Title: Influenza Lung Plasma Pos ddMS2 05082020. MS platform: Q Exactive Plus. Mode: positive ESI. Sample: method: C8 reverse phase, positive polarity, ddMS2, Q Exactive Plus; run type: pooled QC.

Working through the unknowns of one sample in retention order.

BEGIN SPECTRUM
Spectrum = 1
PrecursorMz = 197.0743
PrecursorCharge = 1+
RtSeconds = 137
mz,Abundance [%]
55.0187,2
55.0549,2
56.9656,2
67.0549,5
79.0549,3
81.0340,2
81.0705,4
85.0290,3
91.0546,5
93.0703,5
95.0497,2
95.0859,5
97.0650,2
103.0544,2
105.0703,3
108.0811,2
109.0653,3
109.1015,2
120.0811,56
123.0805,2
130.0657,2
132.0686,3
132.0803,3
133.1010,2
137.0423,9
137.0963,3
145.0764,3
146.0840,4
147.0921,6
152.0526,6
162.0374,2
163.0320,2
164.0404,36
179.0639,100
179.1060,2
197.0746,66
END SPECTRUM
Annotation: Neutral losses: H2O to 179.0639. Candidate ion formulas, none certain: C9H13N2OS+ (90% of fragment height). Top candidate: [M+H]+ of C9H12N2OS. If C9H13N2OS+: peaks explained: 179.0639 C9H11N2S+, 152.0526 C8H10NS+, 147.0921 C9H11N2+, 137.0423 C8H9S+, 120.0811 C8H10N+, 95.0859 C7H11+, 93.0703 C7H9+, 91.0546 C7H7+, 81.0705 C6H9+, 67.0549 C5H7+. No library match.

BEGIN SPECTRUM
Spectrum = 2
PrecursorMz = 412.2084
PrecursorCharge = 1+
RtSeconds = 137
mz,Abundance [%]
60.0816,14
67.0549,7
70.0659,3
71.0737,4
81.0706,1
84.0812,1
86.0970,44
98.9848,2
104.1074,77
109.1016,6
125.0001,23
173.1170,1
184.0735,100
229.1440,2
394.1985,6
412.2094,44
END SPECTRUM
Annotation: Tentatively the lipid LPC 9:1;O (C17H34NO8P, [M+H]+).
Peak formulas, by exact mass: 60.0816 C3H10N+; 67.0549 C5H7+; 86.0970 C5H12N+; 104.1074 C5H14NO+; 109.1016 C8H13+; 125.0001 C2H6O4P+; 184.0735 C5H15NO4P+; 412.2094 precursor

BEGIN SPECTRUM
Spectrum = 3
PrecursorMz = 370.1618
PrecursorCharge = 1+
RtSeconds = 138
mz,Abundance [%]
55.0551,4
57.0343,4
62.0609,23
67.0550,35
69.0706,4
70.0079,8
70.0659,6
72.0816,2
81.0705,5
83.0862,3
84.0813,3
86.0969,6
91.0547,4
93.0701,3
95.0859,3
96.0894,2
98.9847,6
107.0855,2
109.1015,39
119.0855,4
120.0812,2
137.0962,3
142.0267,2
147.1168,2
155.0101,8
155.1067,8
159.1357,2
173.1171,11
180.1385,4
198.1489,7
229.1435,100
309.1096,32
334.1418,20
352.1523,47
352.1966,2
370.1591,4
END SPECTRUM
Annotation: Tentatively the lipid LPE 9:1;O (C14H28NO8P, [M+H]+).
Peak formulas, by exact mass: 57.0343 C3H5O+; 62.0609 C2H8NO+; 67.0550 C5H7+; 70.0659 C4H8N+; 81.0705 C6H9+; 86.0969 C5H12N+; 98.9847 H4O4P+; 109.1015 C8H13+; 155.0101 C3H8O5P+; 155.1067 C9H15O2+; 173.1171 C9H17O3+; 180.1385 C11H18NO+; 198.1489 C11H20NO2+; 229.1435 C12H21O4+; 334.1418 C14H25NO6P+ (loss of 2 H2O); 352.1523 C14H27NO7P+ (loss of H2O)

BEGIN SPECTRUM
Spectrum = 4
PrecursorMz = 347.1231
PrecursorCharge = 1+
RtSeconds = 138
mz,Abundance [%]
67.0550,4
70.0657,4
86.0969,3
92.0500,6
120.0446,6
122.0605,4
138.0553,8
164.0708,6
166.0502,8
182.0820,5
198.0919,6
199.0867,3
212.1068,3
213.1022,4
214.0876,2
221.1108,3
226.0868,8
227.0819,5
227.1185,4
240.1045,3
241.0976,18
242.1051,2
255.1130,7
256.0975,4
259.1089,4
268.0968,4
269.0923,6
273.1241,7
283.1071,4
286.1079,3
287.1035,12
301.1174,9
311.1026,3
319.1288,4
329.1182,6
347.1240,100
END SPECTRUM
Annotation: Ion C17H19N2O6+, likely [M+H]+ of C17H18N2O6; structure open.
Peak formulas, by exact mass: 67.0550 C5H7+; 70.0657 C4H8N+; 86.0969 C5H12N+; 92.0500 C6H6N+; 120.0446 C7H6NO+; 122.0605 C7H8NO+; 138.0553 C7H8NO2+; 164.0708 C9H10NO2+; 166.0502 C8H8NO3+; 182.0820 C9H12NO3+; 198.0919 C13H12NO+; 199.0867 C12H11N2O+; 213.1022 C13H13N2O+; 214.0876 C13H12NO2+; 226.0868 C14H12NO2+; 227.0819 C13H11N2O2+; 227.1185 C14H15N2O+; 241.0976 C14H13N2O2+; 242.1051 C14H14N2O2+•; 255.1130 C15H15N2O2+ (loss of C2H4O4); 256.0975 C15H14NO3+ (loss of C2H5NO3); 259.1089 C14H15N2O3+ (loss of C3H4O3); 268.0968 C16H14NO3+ (loss of CH5NO3); 269.0923 C15H13N2O3+ (loss of C2H6O3); 273.1241 C15H17N2O3+ (loss of C2H2O3); 283.1071 C13H17NO6+•; 286.1079 C16H16NO4+ (loss of CH3NO2); 287.1035 C15H15N2O4+ (loss of C2H4O2); 311.1026 C17H15N2O4+ (loss of 2 H2O); 319.1288 C16H19N2O5+ (loss of CO); 347.1240 precursor

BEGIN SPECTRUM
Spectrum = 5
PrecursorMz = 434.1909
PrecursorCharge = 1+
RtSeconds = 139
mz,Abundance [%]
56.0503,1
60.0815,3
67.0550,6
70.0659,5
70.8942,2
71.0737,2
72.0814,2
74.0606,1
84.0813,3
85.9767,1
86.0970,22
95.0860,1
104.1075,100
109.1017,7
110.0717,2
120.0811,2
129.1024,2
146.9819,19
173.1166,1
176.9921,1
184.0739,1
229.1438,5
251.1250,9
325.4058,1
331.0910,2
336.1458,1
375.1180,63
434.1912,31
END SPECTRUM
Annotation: Tentatively the lipid LPC 9:1;O (C17H34NO8P, [M+Na]+).
Peak formulas, by exact mass: 67.0550 C5H7+; 70.0659 C4H8N+; 86.0970 C5H12N+; 104.1075 C5H14NO+; 109.1017 C8H13+; 146.9819 C2H5NaO4P+; 229.1438 C12H21O4+; 375.1180 C14H25NaO8P+ (loss of C3H9N); 434.1912 precursor

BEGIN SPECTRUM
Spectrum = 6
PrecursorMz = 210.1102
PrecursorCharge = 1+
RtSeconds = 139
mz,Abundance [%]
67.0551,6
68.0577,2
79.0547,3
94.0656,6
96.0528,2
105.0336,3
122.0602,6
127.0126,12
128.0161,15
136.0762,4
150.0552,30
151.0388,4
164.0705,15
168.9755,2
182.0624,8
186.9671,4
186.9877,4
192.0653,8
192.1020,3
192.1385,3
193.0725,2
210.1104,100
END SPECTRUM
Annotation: Composition C9H17NNaO3+; not identified further. This ion alone may not settle the call.

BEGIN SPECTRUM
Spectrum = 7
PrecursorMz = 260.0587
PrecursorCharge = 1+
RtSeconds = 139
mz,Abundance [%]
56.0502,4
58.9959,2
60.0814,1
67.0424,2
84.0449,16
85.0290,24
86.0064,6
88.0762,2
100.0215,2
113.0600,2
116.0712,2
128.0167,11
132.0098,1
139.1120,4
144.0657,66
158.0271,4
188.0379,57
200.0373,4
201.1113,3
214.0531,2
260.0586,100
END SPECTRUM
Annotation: Neutral losses: C5H8O4 to 128.0167. Candidate ion formulas, none certain: C10H14NO5S+ (84% of fragment height). Top candidate: [M+H]+ of C10H13NO5S. If C10H14NO5S+: assigned ions: 188.0379 C7H10NO3S+, 158.0271 C6H8NO2S+, 144.0657 C6H10NO3+, 128.0167 C5H6NOS+, 86.0064 C3H4NS+, 85.0290 C4H5O2+, 84.0449 C4H6NO+, 56.0502 C3H6N+. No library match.

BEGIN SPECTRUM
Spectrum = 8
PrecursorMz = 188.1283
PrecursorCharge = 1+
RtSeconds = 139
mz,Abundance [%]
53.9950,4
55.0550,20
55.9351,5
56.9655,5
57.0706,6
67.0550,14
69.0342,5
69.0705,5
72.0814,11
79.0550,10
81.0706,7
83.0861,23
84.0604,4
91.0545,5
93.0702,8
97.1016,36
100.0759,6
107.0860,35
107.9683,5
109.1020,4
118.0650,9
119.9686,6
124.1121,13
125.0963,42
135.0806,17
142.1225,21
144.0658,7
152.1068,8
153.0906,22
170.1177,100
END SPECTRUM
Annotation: Tentatively 9-amino-9-oxononanoic acid, NC(=O)CCCCCCCC(=O)O (C9H17NO3, [M+H]+). Likely class: Fatty Acyls.
Peak formulas, by exact mass: 55.0550 C4H7+; 57.0706 C4H9+; 67.0550 C5H7+; 69.0342 C4H5O+; 69.0705 C5H9+; 72.0814 C4H10N+; 79.0550 C6H7+; 81.0706 C6H9+; 83.0861 C6H11+; 91.0545 C7H7+ (loss of C2H11NO3); 93.0702 C7H9+ (loss of C2H9NO3); 97.1016 C7H13+ (loss of C2H5NO3); 100.0759 C5H10NO+ (loss of C4H8O2); 107.0860 C8H11+ (loss of CH7NO3); 109.1020 C8H13+ (loss of CH5NO3); 118.0650 C8H8N+ (loss of CH10O3); 124.1121 C8H14N+ (loss of CH2O2 + H2O); 125.0963 C8H13O+ (loss of CH5NO2); 135.0806 C9H11O+ (loss of 2 H2O + NH3); 142.1225 C8H16NO+ (loss of CH2O2); 144.0658 C6H10NO3+ (loss of C3H8); 152.1068 C9H14NO+ (loss of 2 H2O); 170.1177 C9H16NO2+ (loss of H2O)
Candidates for C9H17NO3 [M+H]+, with the chance of each: 9-amino-9-oxononanoic acid, NC(=O)CCCCCCCC(=O)O: 0.51; 8-amino-7-oxononanoic acid, CC(N)C(=O)CCCCCC(=O)O: 0.07; 8-amino-2-methyl-8-oxooctanoic acid, CC(CCCCCC(N)=O)C(=O)O: 0.05; other: 0.37

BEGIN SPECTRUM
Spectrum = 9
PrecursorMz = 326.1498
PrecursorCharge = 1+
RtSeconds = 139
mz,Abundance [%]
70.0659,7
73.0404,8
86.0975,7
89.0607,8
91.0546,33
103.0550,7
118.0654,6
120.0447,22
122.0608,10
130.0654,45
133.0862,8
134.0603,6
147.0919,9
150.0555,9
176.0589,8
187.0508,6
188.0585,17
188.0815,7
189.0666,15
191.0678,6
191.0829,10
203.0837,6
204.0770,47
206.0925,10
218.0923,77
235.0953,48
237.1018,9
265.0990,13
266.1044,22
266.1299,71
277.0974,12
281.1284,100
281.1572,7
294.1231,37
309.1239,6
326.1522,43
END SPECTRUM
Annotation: Ion formula probably C18H20N3O3+. A better scan would help confirm this.
Peak formulas, by exact mass: 70.0659 C4H8N+; 73.0404 C2H5N2O+; 86.0975 C5H12N+; 91.0546 C7H7+; 103.0550 C8H7+; 118.0654 C8H8N+; 120.0447 C7H6NO+; 122.0608 C7H8NO+; 130.0654 C9H8N+; 134.0603 C8H8NO+; 147.0919 C9H11N2+; 150.0555 C8H8NO2+; 187.0508 C10H7N2O2+; 188.0585 C10H8N2O2+•; 189.0666 C10H9N2O2+; 191.0829 C10H11N2O2+; 204.0770 C10H10N3O2+; 206.0925 C10H12N3O2+; 218.0923 C11H12N3O2+; 235.0953 C11H13N3O3+•; 265.0990 C16H13N2O2+ (loss of C2H7NO); 266.1299 C16H16N3O+ (loss of C2H4O2); 277.0974 C17H13N2O2+ (loss of CH7NO); 281.1284 C17H17N2O2+ (loss of CH3NO); 309.1239 C18H17N2O3+ (loss of NH3); 326.1522 precursor

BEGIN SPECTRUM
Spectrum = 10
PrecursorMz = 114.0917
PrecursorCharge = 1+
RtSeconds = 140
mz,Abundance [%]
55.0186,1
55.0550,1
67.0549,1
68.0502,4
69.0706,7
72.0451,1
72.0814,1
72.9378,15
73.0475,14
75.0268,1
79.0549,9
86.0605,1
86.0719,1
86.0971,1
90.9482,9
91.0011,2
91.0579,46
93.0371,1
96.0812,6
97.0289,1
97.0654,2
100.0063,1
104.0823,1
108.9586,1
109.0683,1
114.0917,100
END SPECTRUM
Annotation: Ion C6H12NO+, likely [M+H]+ of C6H11NO; structure open.

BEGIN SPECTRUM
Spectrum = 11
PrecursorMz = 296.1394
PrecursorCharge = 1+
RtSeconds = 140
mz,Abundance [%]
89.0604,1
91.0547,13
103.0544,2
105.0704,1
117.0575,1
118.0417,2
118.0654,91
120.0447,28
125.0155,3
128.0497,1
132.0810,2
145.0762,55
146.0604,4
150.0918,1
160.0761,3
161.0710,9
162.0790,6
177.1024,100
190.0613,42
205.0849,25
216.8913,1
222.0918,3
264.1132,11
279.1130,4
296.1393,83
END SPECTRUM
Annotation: Candidate ion formulas, none certain: C17H18N3O2+ (96% of fragment height). Top candidate: [M+H]+ of C17H17N3O2. If C17H18N3O2+: main product ions: 264.1132 C16H14N3O+, 190.0613 C9H8N3O2+, 177.1024 C10H13N2O+, 161.0710 C9H9N2O+, 145.0762 C9H9N2+, 120.0447 C7H6NO+, 118.0654 C8H8N+, 91.0547 C7H7+. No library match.

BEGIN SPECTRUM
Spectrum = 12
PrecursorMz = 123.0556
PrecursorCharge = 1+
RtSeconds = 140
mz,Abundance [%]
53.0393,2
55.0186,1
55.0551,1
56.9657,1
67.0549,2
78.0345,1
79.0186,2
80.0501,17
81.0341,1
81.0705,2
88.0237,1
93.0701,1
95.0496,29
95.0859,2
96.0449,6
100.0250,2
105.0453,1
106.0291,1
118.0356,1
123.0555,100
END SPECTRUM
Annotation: Composition C6H7N2O+; not identified further.

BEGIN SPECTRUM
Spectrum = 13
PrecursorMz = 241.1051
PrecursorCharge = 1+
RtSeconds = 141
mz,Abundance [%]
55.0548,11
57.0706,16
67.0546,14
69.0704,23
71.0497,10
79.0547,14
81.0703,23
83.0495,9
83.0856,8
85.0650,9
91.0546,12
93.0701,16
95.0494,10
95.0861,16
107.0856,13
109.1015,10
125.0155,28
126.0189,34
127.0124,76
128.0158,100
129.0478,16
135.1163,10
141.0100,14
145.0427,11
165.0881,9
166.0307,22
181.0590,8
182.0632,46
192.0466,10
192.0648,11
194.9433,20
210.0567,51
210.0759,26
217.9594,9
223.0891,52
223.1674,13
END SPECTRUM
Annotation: Small ions: 109.1015 C8H13+, 95.0861 C7H11+, 91.0546 C7H7+, 85.0650 C5H9O+, 83.0856 C6H11+, 83.0495 C5H7O+, 81.0703 C6H9+, 79.0547 C6H7+, 71.0497 C4H7O+, 69.0704 C5H9+, 67.0546 C5H7+, 57.0706 C4H9+, 55.0548 C4H7+. Formula: undetermined. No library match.

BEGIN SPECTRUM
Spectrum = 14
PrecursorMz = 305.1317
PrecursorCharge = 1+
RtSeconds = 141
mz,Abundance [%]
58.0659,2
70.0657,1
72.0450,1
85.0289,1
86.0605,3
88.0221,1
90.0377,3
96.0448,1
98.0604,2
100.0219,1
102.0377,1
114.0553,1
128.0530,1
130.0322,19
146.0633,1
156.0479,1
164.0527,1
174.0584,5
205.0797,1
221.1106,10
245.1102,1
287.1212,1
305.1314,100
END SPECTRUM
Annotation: Ion C16H21N2O2S+, likely [M+H]+ of C16H20N2O2S; structure open.
Peak formulas, by exact mass: 58.0659 C3H8N+; 70.0657 C4H8N+; 85.0289 C4H5O2+; 86.0605 C4H8NO+; 88.0221 C3H6NS+; 90.0377 C3H8NS+; 96.0448 C5H6NO+; 98.0604 C5H8NO+; 100.0219 C4H6NS+; 114.0553 C5H8NO2+; 128.0530 C6H10NS+; 130.0322 C5H8NOS+; 156.0479 C7H10NOS+; 174.0584 C7H12NO2S+; 221.1106 C12H17N2S+ (loss of C4H4O2); 305.1314 precursor

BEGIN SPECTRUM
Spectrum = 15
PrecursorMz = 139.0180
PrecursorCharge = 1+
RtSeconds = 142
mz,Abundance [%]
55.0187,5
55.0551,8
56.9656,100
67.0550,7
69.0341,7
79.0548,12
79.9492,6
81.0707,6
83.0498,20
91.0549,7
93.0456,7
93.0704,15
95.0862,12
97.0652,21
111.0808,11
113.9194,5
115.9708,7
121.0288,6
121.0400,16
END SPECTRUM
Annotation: Likely calcium adduct ion: CaC4H7N2O+. A better scan would help confirm this.
